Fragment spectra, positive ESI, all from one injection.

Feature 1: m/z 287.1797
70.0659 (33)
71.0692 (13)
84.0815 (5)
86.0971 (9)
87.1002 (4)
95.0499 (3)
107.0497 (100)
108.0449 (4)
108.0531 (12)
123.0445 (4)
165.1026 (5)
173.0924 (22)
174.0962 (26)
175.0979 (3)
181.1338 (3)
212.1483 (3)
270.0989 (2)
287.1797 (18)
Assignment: Ion formula probably C13H24N3O4+. What was isolated is the M+1 isotope of that ion. Elutes at 264 s.

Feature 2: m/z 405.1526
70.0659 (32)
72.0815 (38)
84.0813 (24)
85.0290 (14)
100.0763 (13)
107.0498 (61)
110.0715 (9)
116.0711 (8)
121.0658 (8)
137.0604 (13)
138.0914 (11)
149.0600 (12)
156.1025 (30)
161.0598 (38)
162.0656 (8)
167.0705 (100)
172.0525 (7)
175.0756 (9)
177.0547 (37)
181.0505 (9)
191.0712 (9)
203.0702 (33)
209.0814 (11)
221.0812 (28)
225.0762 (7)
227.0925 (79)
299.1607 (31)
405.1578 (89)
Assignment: By mass alone: 156.1025 C8H14NO2+, 137.0604 C8H9O2+, 116.0711 C5H10NO2+, 110.0715 C5H8N3+, 107.0498 C7H7O+, 100.0763 C5H10NO+, 85.0290 C4H5O2+, 84.0813 C5H10N+, 72.0815 C4H10N+, 70.0659 C4H8N+. Possible markers: 84.0813 (lysine or pipecolate immonium), 70.0659 (proline immonium). No confident formula. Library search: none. Elutes at 265 s.

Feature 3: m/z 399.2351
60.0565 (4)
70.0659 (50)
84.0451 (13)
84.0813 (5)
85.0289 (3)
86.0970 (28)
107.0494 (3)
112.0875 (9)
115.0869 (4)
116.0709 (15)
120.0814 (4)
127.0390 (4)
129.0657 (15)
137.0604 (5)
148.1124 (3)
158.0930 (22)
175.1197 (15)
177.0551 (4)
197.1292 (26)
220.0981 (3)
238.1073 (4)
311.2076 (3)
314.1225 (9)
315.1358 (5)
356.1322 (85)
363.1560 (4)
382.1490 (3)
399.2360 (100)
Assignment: Ion formula C17H31N6O5+; adduct and structure open. Class: Polypeptides. Elutes at 266 s.
Peaks:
399.2360 C17H31N6O5+ precursor
197.1292 C10H17N2O2+
177.0551 C10H9O3+
175.1197 C6H15N4O2+
158.0930 C6H12N3O2+
137.0604 C8H9O2+
129.0657 C5H9N2O2+
127.0390 C6H7O3+
120.0814 C8H10N+
116.0709 C5H10NO2+
115.0869 C5H11N2O+
112.0875 C5H10N3+
86.0970 C5H12N+
84.0813 C5H10N+
84.0451 C4H6NO+
70.0659 C4H8N+

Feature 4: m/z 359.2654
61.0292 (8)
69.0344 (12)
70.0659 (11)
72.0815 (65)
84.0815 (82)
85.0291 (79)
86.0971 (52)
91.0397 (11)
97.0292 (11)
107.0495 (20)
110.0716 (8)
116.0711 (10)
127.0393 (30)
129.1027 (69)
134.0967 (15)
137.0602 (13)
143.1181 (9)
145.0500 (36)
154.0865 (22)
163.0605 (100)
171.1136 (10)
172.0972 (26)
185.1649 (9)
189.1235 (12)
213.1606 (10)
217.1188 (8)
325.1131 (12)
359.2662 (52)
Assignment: By mass alone: 172.0972 C8H14NO3+, 171.1136 C8H15N2O2+, 154.0865 C8H12NO2+, 145.0500 C6H9O4+, 143.1181 C7H15N2O+, 137.0602 C8H9O2+, 134.0967 C9H12N+, 129.1027 C6H13N2O+, 127.0393 C6H7O3+, 116.0711 C5H10NO2+, 110.0716 C5H8N3+, 107.0495 C7H7O+, 97.0292 C5H5O2+, 91.0397 C3H7O3+, 86.0971 C5H12N+, 85.0291 C4H5O2+, 84.0815 C5H10N+, 72.0815 C4H10N+, 70.0659 C4H8N+. Possible markers: 86.0971 (leucine or isoleucine immonium), 84.0815 (lysine or pipecolate immonium). No confident formula. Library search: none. Elutes at 268 s.

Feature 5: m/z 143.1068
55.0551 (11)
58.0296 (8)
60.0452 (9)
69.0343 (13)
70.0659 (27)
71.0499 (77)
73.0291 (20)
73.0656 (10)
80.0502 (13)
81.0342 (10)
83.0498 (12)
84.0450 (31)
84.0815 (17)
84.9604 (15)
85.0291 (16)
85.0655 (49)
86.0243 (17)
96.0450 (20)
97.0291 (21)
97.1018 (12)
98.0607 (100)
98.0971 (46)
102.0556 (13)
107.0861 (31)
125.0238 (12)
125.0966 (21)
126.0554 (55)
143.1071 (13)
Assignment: Mass differences fit H2O to 125.0966, 2 H2O to 107.0861, CH2O2 to 97.1018. By mass alone: 125.0966 C8H13O+, 98.0971 C6H12N+, 98.0607 C5H8NO+, 97.1018 C7H13+, 85.0655 C5H9O+, 85.0291 C4H5O2+, 84.0815 C5H10N+, 84.0450 C4H6NO+, 83.0498 C5H7O+, 73.0656 C4H9O+, 73.0291 C3H5O2+, 70.0659 C4H8N+. Possible markers: 84.0815 (lysine or pipecolate immonium), 84.0450 (glutamate or glutamine fragment), 70.0659 (proline immonium). No confident formula. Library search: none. Elutes at 269 s.

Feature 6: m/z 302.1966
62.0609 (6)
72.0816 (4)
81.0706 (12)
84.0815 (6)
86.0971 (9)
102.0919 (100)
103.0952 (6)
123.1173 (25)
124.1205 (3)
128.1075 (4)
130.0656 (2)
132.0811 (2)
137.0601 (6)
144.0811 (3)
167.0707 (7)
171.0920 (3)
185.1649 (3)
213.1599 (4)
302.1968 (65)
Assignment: Tentatively CC1(C)CC(OC(=O)CCC(=O)O)CC(C)(C)N1CCO (C15H27NO5, [M+H]+). Elutes at 269 s.
Peaks:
302.1968 C15H28NO5+ precursor
137.0601 C8H9O2+ (loss of C7H19NO3)
128.1075 C7H14NO+ (loss of C8H14O4)
123.1173 C9H15+ (loss of C6H13NO5)
102.0919 C5H12NO+
86.0971 C5H12N+
84.0815 C5H10N+
81.0706 C6H9+
62.0609 C2H8NO+
Possible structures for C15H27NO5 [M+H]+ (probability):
0.51 CC1(C)CC(OC(=O)CCC(=O)O)CC(C)(C)N1CCO
0.05 CC1(C)CC(O)CC(C)(C)N1CCOC(=O)CCC(=O)O
0.04 CCON1C(C)(C)CC(OC(=O)CCC(=O)O)CC1(C)C
0.03 CC(O)N1C(C)(C)CC(OC(=O)CCC(=O)O)CC1(C)C
0.37 not listed

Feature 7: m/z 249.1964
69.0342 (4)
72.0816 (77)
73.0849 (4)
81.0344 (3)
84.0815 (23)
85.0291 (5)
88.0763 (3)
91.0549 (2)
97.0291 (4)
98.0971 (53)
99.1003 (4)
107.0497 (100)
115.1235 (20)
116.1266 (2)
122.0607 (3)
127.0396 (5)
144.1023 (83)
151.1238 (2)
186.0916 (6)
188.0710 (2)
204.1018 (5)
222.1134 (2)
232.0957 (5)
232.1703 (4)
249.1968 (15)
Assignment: Ion C15H25N2O+, likely [M+H]+ of C15H24N2O; structure open. Elutes at 270 s.
Peaks:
249.1968 C15H25N2O+ precursor
115.1235 C6H15N2+ (loss of C9H10O)
107.0497 C7H7O+ (loss of C8H18N2)
98.0971 C6H12N+ (loss of C9H13NO)
84.0815 C5H10N+ (loss of C10H15NO)
72.0816 C4H10N+ (loss of C11H15NO)
69.0342 C4H5O+ (loss of C11H20N2)

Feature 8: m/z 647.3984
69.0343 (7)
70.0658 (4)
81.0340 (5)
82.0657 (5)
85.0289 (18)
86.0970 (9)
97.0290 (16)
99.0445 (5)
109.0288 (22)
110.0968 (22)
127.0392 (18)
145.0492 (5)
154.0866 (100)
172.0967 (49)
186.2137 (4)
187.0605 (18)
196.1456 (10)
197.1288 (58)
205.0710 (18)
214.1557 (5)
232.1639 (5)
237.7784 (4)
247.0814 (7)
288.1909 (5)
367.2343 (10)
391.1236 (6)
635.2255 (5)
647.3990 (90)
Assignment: By mass alone: 154.0866 C8H12NO2+, 127.0392 C6H7O3+, 110.0968 C7H12N+, 109.0288 C6H5O2+, 97.0290 C5H5O2+, 86.0970 C5H12N+, 85.0289 C4H5O2+, 81.0340 C5H5O+, 69.0343 C4H5O+. No confident formula. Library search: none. Elutes at 271 s.

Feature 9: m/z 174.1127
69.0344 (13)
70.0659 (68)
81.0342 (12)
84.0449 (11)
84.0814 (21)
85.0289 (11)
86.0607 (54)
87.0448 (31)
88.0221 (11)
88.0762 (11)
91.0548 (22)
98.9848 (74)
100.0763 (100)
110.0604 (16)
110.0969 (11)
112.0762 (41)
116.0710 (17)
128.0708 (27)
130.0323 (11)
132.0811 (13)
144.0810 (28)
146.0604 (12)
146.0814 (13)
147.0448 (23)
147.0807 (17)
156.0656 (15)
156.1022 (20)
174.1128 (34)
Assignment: Ion C8H16NO3+, likely [M+H]+ of C8H15NO3; structure open. Elutes at 272 s.
Peaks:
174.1128 C8H16NO3+ precursor
156.1022 C8H14NO2+ (loss of H2O)
146.0814 C6H12NO3+ (loss of C2H4)
128.0708 C6H10NO2+ (loss of C2H6O)
116.0710 C5H10NO2+ (loss of C3H6O)
112.0762 C6H10NO+ (loss of C2H6O2)
110.0969 C7H12N+ (loss of CH2O2 + H2O)
110.0604 C6H8NO+ (loss of C2H8O2)
100.0763 C5H10NO+ (loss of C3H6O2)
91.0548 C7H7+ (loss of CH9NO3)
88.0762 C4H10NO+ (loss of C4H6O2)
87.0448 C4H7O2+ (loss of C4H9NO)
86.0607 C4H8NO+ (loss of C4H8O2)
85.0289 C4H5O2+ (loss of C4H11NO)
84.0814 C5H10N+ (loss of C3H6O3)
84.0449 C4H6NO+ (loss of C4H10O2)
81.0342 C5H5O+ (loss of C3H11NO2)
70.0659 C4H8N+ (loss of C4H8O3)
69.0344 C4H5O+ (loss of C4H11NO2)

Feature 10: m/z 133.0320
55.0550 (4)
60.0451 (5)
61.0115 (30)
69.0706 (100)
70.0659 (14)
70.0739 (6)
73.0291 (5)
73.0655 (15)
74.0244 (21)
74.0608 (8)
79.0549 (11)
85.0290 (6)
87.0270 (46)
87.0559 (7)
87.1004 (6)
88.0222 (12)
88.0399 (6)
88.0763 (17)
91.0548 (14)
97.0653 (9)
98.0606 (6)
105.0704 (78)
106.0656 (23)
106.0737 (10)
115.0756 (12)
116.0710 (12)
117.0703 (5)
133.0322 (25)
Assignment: Mass differences fit CH2O2 to 87.0270. By mass alone: 87.0559 C3H7N2O+, 85.0290 C4H5O2+, 73.0655 C4H9O+, 69.0706 C5H9+. No confident formula. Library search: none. Elutes at 273 s.

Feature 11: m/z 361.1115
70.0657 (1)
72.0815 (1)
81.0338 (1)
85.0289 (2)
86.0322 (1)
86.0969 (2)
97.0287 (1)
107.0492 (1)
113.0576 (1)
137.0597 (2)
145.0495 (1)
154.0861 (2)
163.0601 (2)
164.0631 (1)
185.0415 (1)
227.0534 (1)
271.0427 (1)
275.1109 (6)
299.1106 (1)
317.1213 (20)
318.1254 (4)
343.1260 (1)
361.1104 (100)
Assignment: Mass differences fit C3H2O3 to 275.1109. By mass alone: 107.0492 C7H7O+, 86.0969 C5H12N+, 85.0289 C4H5O2+. No confident formula. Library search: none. Elutes at 273 s.

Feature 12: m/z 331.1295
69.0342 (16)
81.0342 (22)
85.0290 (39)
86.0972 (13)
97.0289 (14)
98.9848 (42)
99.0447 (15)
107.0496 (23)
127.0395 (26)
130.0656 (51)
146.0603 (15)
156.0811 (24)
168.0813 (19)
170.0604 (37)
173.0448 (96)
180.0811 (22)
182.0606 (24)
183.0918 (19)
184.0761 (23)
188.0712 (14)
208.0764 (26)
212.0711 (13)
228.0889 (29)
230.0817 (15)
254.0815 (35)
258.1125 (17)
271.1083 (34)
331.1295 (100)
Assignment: Mass differences fit C2H4O2 to 271.1083. By mass alone: 156.0811 C11H10N+, 146.0603 C9H8NO+, 130.0656 C9H8N+, 127.0395 C6H7O3+, 107.0496 C7H7O+, 99.0447 C5H7O2+, 97.0289 C5H5O2+, 86.0972 C5H12N+, 85.0290 C4H5O2+, 81.0342 C5H5O+, 69.0342 C4H5O+. Possible markers: 130.0656 (indole methylene). No confident formula. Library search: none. Elutes at 275 s.

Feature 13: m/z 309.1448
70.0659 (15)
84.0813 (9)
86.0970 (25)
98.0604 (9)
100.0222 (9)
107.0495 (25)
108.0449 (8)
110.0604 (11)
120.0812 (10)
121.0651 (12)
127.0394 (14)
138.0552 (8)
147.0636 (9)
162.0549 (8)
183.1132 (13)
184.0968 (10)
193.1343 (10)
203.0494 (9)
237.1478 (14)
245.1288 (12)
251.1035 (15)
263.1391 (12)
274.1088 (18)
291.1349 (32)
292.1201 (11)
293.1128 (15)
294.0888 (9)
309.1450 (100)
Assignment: Ion C15H21N2O5+, likely [M+H]+ of C15H20N2O5; structure open. Elutes at 276 s.
Peaks:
309.1450 C15H21N2O5+ precursor
292.1201 C15H18NO5+ (loss of NH3)
291.1349 C15H19N2O4+ (loss of H2O)
274.1088 C15H16NO4+ (loss of H2O + NH3)
251.1035 C12H15N2O4+ (loss of C3H6O)
245.1288 C14H17N2O2+ (loss of CH2O2 + H2O)
193.1343 C11H17N2O+ (loss of C4H4O4)
184.0968 C9H14NO3+ (loss of C6H7NO2)
183.1132 C9H15N2O2+ (loss of C6H6O3)
162.0549 C9H8NO2+ (loss of C6H13NO3)
138.0552 C7H8NO2+ (loss of C8H13NO3)
127.0394 C6H7O3+ (loss of C9H14N2O2)
121.0651 C8H9O+ (loss of C7H12N2O4)
120.0812 C8H10N+ (loss of C7H11NO5)
110.0604 C6H8NO+ (loss of C9H13NO4)
108.0449 C6H6NO+
107.0495 C7H7O+
98.0604 C5H8NO+
86.0970 C5H12N+
84.0813 C5H10N+
70.0659 C4H8N+

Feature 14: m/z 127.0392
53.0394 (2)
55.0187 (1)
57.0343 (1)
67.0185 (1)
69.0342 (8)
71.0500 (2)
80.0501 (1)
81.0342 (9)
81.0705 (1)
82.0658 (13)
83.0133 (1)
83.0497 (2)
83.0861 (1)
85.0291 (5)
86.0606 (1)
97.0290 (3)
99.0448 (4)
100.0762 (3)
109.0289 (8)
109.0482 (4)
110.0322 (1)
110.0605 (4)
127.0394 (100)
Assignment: Ion formula C6H7O3+; adduct and structure open. Possibly formed in the source. Elutes at 277 s.
Peaks:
127.0394 C6H7O3+ precursor
109.0289 C6H5O2+ (loss of H2O)
99.0448 C5H7O2+ (loss of CO)
97.0290 C5H5O2+ (loss of CH2O)
85.0291 C4H5O2+ (loss of C2H2O)
83.0497 C5H7O+ (loss of CO2)
83.0133 C4H3O2+ (loss of C2H4O)
81.0342 C5H5O+ (loss of CH2O2)
71.0500 C4H7O+ (loss of C2O2)
69.0342 C4H5O+ (loss of C2H2O2)
67.0185 C4H3O+ (loss of C2H4O2)
57.0343 C3H5O+ (loss of C3H2O2)
55.0187 C3H3O+ (loss of C3H4O2)
53.0394 C4H5+ (loss of C2H2O3)

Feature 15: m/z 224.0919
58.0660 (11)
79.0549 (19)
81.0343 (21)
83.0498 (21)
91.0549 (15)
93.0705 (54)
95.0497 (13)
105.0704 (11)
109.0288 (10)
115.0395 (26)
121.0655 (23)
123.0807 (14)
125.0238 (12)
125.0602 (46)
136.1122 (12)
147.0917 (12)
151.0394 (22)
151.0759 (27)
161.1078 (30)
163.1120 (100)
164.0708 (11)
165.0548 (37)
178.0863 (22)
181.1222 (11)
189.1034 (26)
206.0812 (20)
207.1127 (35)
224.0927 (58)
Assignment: Ion C11H14NO4+, likely [M+H]+ of C11H13NO4; structure open. Elutes at 278 s.
Peaks:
224.0927 C11H14NO4+ precursor
206.0812 C11H12NO3+ (loss of H2O)
178.0863 C10H12NO2+ (loss of CH2O2)
165.0548 C9H9O3+ (loss of C2H5NO)
164.0708 C9H10NO2+ (loss of C2H4O2)
151.0759 C9H11O2+ (loss of C2H3NO2)
151.0394 C8H7O3+ (loss of C3H7NO)
136.1122 C9H14N+ (loss of C2O4)
125.0602 C7H9O2+ (loss of C4H5NO2)
125.0238 C6H5O3+ (loss of C5H9NO)
123.0807 C8H11O+ (loss of C3H3NO3)
121.0655 C8H9O+ (loss of C3H5NO3)
115.0395 C5H7O3+ (loss of C6H7NO)
109.0288 C6H5O2+ (loss of C5H9NO2)
105.0704 C8H9+ (loss of C3H5NO4)
95.0497 C6H7O+ (loss of C5H7NO3)
93.0705 C7H9+ (loss of C4H5NO4)
91.0549 C7H7+ (loss of C4H7NO4)
83.0498 C5H7O+ (loss of C6H7NO3)
81.0343 C5H5O+ (loss of C6H9NO3)
79.0549 C6H7+ (loss of C5H7NO4)
58.0660 C3H8N+ (loss of C8H6O4)

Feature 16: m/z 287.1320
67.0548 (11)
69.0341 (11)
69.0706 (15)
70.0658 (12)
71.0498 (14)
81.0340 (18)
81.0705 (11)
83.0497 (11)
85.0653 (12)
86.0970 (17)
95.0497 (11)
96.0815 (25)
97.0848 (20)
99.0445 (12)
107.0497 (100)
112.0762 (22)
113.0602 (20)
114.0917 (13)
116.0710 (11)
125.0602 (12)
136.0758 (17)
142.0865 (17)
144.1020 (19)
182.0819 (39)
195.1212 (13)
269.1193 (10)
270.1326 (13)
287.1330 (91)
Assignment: By mass alone: 125.0602 C7H9O2+, 116.0710 C5H10NO2+, 113.0602 C6H9O2+, 107.0497 C7H7O+, 99.0445 C5H7O2+, 96.0815 C6H10N+, 95.0497 C6H7O+, 86.0970 C5H12N+, 85.0653 C5H9O+, 83.0497 C5H7O+, 81.0705 C6H9+, 81.0340 C5H5O+, 71.0498 C4H7O+, 70.0658 C4H8N+, 69.0706 C5H9+, 69.0341 C4H5O+, 67.0548 C5H7+. Possible markers: 86.0970 (leucine or isoleucine immonium). No confident formula. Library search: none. Elutes at 279 s.

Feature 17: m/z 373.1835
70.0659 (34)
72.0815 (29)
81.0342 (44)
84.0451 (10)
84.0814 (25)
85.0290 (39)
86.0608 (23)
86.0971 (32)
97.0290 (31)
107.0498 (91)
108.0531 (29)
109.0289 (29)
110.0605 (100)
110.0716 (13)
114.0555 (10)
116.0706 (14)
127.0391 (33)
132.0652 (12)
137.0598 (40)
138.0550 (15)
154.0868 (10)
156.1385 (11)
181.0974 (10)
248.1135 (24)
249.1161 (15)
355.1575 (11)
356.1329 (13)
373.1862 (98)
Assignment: By mass alone: 156.1385 C9H18NO+, 154.0868 C8H12NO2+, 127.0391 C6H7O3+, 116.0706 C5H10NO2+, 114.0555 C5H8NO2+, 110.0716 C5H8N3+, 110.0605 C6H8NO+, 109.0289 C6H5O2+, 107.0498 C7H7O+, 97.0290 C5H5O2+, 86.0971 C5H12N+, 86.0608 C4H8NO+, 85.0290 C4H5O2+, 84.0814 C5H10N+, 84.0451 C4H6NO+, 81.0342 C5H5O+, 72.0815 C4H10N+, 70.0659 C4H8N+. Possible markers: 86.0971 (leucine or isoleucine immonium), 84.0814 (lysine or pipecolate immonium), 70.0659 (proline immonium). Tentative formulas, best first: C14H25N6O6+ (score 0.31, explains 90%). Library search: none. Elutes at 279 s.

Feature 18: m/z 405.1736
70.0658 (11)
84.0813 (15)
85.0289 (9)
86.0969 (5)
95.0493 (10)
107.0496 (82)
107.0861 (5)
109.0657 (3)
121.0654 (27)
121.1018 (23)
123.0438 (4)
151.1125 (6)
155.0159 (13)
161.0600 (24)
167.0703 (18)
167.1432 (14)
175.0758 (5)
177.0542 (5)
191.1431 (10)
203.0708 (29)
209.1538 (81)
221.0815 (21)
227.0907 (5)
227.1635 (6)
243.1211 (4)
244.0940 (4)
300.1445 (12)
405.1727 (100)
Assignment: By mass alone: 151.1125 C10H15O+, 121.1018 C9H13+, 121.0654 C8H9O+, 107.0861 C8H11+, 107.0496 C7H7O+, 95.0493 C6H7O+, 86.0969 C5H12N+, 85.0289 C4H5O2+, 84.0813 C5H10N+, 70.0658 C4H8N+. Possible markers: 84.0813 (lysine or pipecolate immonium). No confident formula. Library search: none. Elutes at 279 s.

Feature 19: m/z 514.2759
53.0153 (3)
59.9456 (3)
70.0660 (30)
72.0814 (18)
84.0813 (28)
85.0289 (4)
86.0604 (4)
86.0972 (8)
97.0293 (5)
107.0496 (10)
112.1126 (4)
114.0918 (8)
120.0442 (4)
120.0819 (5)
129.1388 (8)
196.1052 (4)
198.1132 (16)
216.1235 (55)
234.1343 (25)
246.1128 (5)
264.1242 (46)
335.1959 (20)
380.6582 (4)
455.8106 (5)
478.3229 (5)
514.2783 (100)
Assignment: By mass alone: 129.1388 C7H17N2+, 114.0918 C6H12NO+, 112.1126 C7H14N+, 107.0496 C7H7O+, 97.0293 C5H5O2+, 86.0972 C5H12N+, 86.0604 C4H8NO+, 85.0289 C4H5O2+, 84.0813 C5H10N+, 72.0814 C4H10N+. Possible markers: 86.0972 (leucine or isoleucine immonium), 84.0813 (lysine or pipecolate immonium). No confident formula. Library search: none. Elutes at 280 s.

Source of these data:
Source: Cyrtopodium glutiniferum
Acquired on: Q Exactive Plus
Preparation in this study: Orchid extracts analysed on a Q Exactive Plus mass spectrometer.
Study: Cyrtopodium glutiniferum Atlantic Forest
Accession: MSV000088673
